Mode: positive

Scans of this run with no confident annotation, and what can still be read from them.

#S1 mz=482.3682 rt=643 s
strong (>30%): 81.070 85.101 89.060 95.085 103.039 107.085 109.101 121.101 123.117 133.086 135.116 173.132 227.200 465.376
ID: Ion formula probably C24H52NO8+. This scan alone may not settle the call.
Peak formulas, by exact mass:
  81.070 C6H9+
  85.101 C6H13+
  89.060 C4H9O2+
  95.085 C7H11+
  103.039 C4H7O3+
  107.085 C8H11+
  109.101 C8H13+
  123.117 C9H15+
  135.116 C10H15+
  173.132 C13H17+
  227.200 C14H27O2+
Candidates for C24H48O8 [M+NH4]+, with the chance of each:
  CCCCCCCCCCCC(=O)OCCOCCOCCOCCOCCOCCO, p=0.42
  not listed, p=0.58

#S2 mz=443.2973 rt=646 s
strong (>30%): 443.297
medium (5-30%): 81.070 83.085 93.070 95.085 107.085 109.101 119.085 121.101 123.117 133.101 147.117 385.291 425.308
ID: C22H44NaO7+; most likely C22H44O7 as [M+Na]+. No structure assigned. This ion alone may not settle the call.
Peak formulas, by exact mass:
  81.070 C6H9+
  83.085 C6H11+
  93.070 C7H9+
  95.085 C7H11+
  107.085 C8H11+
  109.101 C8H13+
  119.085 C9H11+
  123.117 C9H15+
  147.117 C11H15+
  385.291 C20H42NaO5+
  443.297 C22H44NaO7+ precursor

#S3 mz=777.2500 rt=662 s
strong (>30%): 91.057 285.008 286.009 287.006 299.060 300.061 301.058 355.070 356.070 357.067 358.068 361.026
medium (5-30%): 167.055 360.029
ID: Unknown.

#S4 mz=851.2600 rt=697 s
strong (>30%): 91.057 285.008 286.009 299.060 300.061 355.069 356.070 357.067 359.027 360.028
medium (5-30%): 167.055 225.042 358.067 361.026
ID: Likely siloxane background ion.

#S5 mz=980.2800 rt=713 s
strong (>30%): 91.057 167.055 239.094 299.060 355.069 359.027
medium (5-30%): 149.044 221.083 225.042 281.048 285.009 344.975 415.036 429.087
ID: Likely siloxane background ion.

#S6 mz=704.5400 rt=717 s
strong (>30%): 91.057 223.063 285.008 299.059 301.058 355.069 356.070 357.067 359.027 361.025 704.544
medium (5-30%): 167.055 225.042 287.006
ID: No annotation.

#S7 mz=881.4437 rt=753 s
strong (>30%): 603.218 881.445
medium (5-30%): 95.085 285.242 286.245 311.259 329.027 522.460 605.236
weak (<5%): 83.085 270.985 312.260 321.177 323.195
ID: Fragments with one fitting formula: 95.085 C7H11+, 83.085 C6H11+.

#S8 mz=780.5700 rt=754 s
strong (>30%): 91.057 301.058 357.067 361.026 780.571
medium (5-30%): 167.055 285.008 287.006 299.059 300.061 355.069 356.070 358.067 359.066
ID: Unknown.

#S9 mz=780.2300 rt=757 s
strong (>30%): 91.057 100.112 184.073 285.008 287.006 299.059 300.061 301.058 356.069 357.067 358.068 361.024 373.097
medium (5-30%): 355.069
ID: Fragments with one fitting formula: 100.112 C6H14N+.

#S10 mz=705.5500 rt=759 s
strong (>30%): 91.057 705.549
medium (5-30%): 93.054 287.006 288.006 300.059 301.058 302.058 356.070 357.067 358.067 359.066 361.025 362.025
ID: Fragments with one fitting formula: 93.054 C3H9O3+.

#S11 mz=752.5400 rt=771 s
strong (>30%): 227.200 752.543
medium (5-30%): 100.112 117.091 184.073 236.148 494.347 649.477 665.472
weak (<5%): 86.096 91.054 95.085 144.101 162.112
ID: Fragments with one fitting formula: 162.112 C7H16NO3+, 144.101 C7H14NO2+, 117.091 C6H13O2+, 100.112 C6H14N+, 95.085 C7H11+, 91.054 C7H7+, 86.096 C5H12N+.
